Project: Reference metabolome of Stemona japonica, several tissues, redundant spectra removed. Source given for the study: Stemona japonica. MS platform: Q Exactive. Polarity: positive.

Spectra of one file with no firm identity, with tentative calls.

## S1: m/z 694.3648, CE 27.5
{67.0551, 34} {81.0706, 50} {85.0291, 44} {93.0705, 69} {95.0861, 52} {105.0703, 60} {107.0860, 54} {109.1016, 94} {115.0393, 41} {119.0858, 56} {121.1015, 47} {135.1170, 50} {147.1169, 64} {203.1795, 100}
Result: Fragment formulas: 203.1795 C15H23+, 147.1169 C11H15+, 119.0858 C9H11+, 109.1016 C8H13+, 105.0703 C8H9+, 93.0705 C7H9+. C32H56NO15+; most likely C32H52O15 as [M+NH4]+. No structure assigned. (p = 0.78)

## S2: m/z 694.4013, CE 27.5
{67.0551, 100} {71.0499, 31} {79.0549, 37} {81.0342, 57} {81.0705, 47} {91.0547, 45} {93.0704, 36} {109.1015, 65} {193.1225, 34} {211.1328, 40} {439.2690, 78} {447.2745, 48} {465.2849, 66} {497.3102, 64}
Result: Main product ions: 497.3102 C27H45O8+, 439.2690 C24H39O7+, 109.1015 C8H13+, 67.0551 C5H7+. Tentatively the lipid MGDG 24:3;O4 (C33H56O14, [M+NH4]+). (p = 0.56)

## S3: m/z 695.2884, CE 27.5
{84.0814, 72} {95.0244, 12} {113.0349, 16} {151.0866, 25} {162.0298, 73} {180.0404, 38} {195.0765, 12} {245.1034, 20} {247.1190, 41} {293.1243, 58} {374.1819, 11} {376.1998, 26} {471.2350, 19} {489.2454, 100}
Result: Small ions: 151.0866 C8H11N2O+, 113.0349 C4H5N2O2+, 95.0244 C4H3N2O+, 84.0814 C5H10N+. Commonly read as 84.0814 (lysine or pipecolate immonium), though other structures fit.

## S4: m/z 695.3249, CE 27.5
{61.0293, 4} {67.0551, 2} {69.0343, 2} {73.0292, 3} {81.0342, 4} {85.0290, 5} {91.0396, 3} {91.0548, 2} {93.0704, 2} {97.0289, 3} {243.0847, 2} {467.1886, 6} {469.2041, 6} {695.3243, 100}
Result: Fragment formulas: 469.2041 C21H34NaO10+, 467.1886 C21H32NaO10+, 85.0290 C4H5O2+, 81.0342 C5H5O+. Best ion formula, uncertain: C33H52NaO14+. (p = 0.56)

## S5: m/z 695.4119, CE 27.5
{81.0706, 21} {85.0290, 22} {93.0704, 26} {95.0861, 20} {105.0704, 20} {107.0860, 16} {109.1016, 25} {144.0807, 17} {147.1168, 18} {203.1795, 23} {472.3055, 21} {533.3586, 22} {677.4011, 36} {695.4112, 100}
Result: Tentative formulas, best first: C36H59N2O11+ (score 0.60, explains 86%). Assuming C36H59N2O11+: peaks explained: 677.4011 C36H57N2O10+, 93.0704 C7H9+. Losses from the precursor: H2O to 677.4011, C6H10O5 to 533.3586.

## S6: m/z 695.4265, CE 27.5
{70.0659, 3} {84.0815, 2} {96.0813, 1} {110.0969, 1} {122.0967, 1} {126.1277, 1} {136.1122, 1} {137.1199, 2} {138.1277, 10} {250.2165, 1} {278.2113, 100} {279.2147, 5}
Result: Tentative formulas, best first: C40H59N2O8+ (score 0.18, explains 79%). Small ions: 138.1277 C9H16N+.

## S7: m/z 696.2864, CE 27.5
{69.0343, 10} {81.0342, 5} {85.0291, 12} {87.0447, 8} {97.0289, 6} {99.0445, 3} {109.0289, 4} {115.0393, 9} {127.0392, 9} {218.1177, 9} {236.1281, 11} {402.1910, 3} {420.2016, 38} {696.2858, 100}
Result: Main product ions: 420.2016 C22H30NO7+, 236.1281 C13H18NO3+, 85.0291 C4H5O2+, 69.0343 C4H5O+. Best ion formula, uncertain: C33H46NO15+. (p = 0.81)

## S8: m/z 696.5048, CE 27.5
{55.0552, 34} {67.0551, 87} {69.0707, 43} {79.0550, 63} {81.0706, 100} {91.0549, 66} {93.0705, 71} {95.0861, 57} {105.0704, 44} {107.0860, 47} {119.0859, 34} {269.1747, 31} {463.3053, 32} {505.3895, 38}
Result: Small ions: 119.0859 C9H11+, 107.0860 C8H11+, 105.0704 C8H9+, 95.0861 C7H11+, 93.0705 C7H9+.
